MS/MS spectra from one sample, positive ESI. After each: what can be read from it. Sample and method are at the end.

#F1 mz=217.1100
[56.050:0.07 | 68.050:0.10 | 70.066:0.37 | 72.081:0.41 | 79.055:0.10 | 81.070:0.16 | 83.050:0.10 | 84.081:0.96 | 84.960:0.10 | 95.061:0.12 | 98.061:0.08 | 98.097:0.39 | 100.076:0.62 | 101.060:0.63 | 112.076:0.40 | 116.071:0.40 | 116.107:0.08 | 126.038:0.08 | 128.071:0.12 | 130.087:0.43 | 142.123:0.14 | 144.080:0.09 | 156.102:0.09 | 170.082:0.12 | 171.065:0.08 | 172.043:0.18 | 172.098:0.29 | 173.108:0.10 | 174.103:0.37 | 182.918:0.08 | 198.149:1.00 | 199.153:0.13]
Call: Fragments with one fitting formula: 173.108 C11H13N2+, 144.080 C10H10N+, 142.123 C8H16NO+, 116.107 C6H14NO+, 112.076 C6H10NO+, 98.097 C6H12N+, 98.061 C5H8NO+, 95.061 C5H7N2+, 84.081 C5H10N+, 83.050 C5H7O+, 81.070 C6H9+, 79.055 C6H7+, 72.081 C4H10N+, 70.066 C4H8N+, 68.050 C4H6N+, 56.050 C3H6N+. Commonly read as 84.081 (lysine or pipecolate immonium), 70.066 (proline immonium), though other structures fit. No formula scored well. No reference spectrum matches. It comes off at 0.5 min.

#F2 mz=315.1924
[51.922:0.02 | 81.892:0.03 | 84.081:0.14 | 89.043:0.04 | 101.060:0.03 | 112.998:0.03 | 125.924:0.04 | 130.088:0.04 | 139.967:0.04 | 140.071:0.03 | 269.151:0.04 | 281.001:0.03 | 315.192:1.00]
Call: Precursor loses C2H6O to 269.151. Fragments with one fitting formula: 140.071 C7H10NO2+, 84.081 C5H10N+. Commonly read as 84.081 (lysine or pipecolate immonium), though other structures fit. No formula scored well. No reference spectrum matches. It comes off at 0.7 min.

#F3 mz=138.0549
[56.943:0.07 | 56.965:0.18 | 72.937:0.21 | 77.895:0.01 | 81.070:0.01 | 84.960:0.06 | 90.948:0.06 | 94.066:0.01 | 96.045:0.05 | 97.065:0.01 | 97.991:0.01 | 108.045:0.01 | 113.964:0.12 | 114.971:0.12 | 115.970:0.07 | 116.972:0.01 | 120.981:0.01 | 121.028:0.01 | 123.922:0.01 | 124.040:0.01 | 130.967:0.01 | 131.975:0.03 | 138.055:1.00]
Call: Ion formula C7H8NO2+; adduct and structure open. It comes off at 1.1 min.

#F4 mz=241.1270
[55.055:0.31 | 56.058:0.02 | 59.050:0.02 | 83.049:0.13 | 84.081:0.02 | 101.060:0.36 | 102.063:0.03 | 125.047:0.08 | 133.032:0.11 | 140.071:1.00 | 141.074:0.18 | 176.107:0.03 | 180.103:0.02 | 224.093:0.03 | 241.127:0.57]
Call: Tentative composition C12H18NO4+. What was isolated is the M+1 isotope of that ion. Estimated probability 0.76. It comes off at 1.1 min.

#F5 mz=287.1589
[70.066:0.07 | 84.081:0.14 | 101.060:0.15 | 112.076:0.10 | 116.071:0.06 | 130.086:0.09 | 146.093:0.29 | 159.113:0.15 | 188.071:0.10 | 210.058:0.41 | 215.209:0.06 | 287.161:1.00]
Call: Precursor loses C8H13NO5 to 84.081. Fragments with one fitting formula: 130.086 C6H12NO2+, 116.071 C5H10NO2+, 112.076 C6H10NO+, 84.081 C5H10N+, 70.066 C4H8N+. Commonly read as 84.081 (lysine or pipecolate immonium), 70.066 (proline immonium), though other structures fit. No formula scored well. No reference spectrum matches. It comes off at 1.1 min.

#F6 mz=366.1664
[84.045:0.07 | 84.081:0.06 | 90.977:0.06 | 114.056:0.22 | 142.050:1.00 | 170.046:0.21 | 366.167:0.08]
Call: Fragments with one fitting formula: 142.050 C6H8NO3+, 114.056 C5H8NO2+, 84.081 C5H10N+, 84.045 C4H6NO+. Candidate ion formulas, none certain: C17H24N3O6+ (score 0.25, explains 91%); C15H29NO7P+ (score 0.10, explains 91%). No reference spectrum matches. It comes off at 1.1 min.

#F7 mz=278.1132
[57.990:0.05 | 80.948:0.06 | 130.992:0.08 | 132.081:0.06 (C9H10N+) | 141.066:0.15 (C6H9N2O2+) | 176.072:0.08 (C10H10NO2+) | 260.103:0.42 (C13H14N3O3+ loss of H2O) | 278.113:1.00 (precursor)]
Call: Likely formula C13H15N3O4 ([M+H]+, ion C13H16N3O4+). Estimated probability 0.80. It comes off at 1.5 min.

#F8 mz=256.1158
[59.000:0.05 | 68.963:0.06 | 84.960:0.08 | 100.076:0.11 (C5H10NO+) | 111.081:0.25 (C7H11O+) | 140.068:0.26 (C5H11NNaO2+) | 158.928:0.07 | 178.102:0.06 | 204.933:0.13 | 232.929:0.08 | 256.116:1.00 (precursor)]
Call: Tentative composition C10H19NNaO5+. This ion alone may not settle the call. Estimated probability 0.67. It comes off at 1.8 min.

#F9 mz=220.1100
[90.977:0.13 | 121.102:0.07 (C9H13+ loss of C2HN3O2) | 134.071:0.11 (C7H8N3+ loss of C4H6O2) | 161.060:0.07 (C10H9O2+ loss of CH5N3) | 162.055:0.06 (C9H8NO2+ loss of C2H6N2) | 202.097:0.97 (C11H12N3O+ loss of H2O) | 220.109:1.00 (precursor)]
Call: Likely formula C11H13N3O2 ([M+H]+, ion C11H14N3O2+). Estimated probability 0.76. It comes off at 1.8 min.

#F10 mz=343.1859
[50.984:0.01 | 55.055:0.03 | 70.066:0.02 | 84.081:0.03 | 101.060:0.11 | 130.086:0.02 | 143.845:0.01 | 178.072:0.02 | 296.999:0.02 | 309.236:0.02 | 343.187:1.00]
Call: Fragments with one fitting formula: 84.081 C5H10N+, 70.066 C4H8N+, 55.055 C4H7+. Commonly read as 84.081 (lysine or pipecolate immonium), 70.066 (proline immonium), though other structures fit. Candidate ion formulas, none certain: C16H27N2O6+ (score 0.28, explains 61%). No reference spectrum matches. It comes off at 2.0 min.

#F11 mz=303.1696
[53.049:0.04 | 55.055:0.05 (C4H7+) | 70.066:0.08 (C4H8N+) | 84.081:0.09 (C5H10N+) | 139.969:0.06 | 144.102:0.24 (C7H14NO2+) | 184.098:0.06 (C9H14NO3+) | 195.093:0.07 | 203.119:0.25 (C12H15N2O+) | 204.066:0.07 (C11H10NO3+ loss of C6H13N) | 262.018:0.05 | 272.053:0.05 | 285.126:0.08 | 303.171:1.00 (precursor)]
Call: Tentative composition C17H23N2O3+. This ion alone may not settle the call. Estimated probability 0.56. It comes off at 2.0 min.

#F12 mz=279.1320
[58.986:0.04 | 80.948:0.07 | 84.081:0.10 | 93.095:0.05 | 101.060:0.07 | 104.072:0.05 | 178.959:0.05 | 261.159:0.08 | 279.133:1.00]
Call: Tentative composition C12H20N2NaO4+. This ion alone may not settle the call. It comes off at 2.1 min.

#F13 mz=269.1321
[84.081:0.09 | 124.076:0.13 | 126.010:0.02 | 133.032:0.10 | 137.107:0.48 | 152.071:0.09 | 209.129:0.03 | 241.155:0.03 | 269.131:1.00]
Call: Candidate ion formulas, none certain: C13H21N2O2S+ (score 0.60, explains 93%). The first would be C13H20N2O2S as [M+H]+. If C13H21N2O2S+: main product ions: 209.129 C11H17N2O2+, 152.071 C8H10NO2+, 137.107 C8H13N2+, 133.032 C5H9O2S+, 124.076 C7H10NO+, 84.081 C5H10N+. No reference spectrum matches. It comes off at 2.1 min.

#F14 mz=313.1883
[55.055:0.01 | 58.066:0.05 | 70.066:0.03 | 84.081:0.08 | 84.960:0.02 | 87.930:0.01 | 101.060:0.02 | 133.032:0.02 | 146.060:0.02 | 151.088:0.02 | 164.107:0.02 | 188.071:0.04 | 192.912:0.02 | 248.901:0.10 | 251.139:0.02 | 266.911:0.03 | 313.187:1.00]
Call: Fragments with one fitting formula: 101.060 C5H9O2+, 84.081 C5H10N+, 70.066 C4H8N+, 58.066 C3H8N+, 55.055 C4H7+. Commonly read as 84.081 (lysine or pipecolate immonium), 70.066 (proline immonium), though other structures fit. No formula scored well. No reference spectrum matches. It comes off at 2.2 min.

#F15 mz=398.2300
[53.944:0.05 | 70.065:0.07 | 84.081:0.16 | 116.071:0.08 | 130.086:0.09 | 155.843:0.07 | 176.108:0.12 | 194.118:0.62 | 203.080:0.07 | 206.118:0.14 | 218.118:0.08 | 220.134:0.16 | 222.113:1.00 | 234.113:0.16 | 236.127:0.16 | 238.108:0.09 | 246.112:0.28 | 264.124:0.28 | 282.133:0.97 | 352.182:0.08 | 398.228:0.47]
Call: Fragments with one fitting formula: 116.071 C5H10NO2+, 84.081 C5H10N+, 70.065 C4H8N+. Commonly read as 84.081 (lysine or pipecolate immonium), though other structures fit. No formula scored well. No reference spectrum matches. It comes off at 2.3 min.

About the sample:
Source: Rattus norvegicus
MS platform: Q Exactive
Preparation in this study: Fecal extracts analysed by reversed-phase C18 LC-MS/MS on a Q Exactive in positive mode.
This injection: treatment: control diet; material: feces
Study: ONR Primary - Rat - fecal
Tags: ONR, Stool, metabolomics, sleep, GNPS
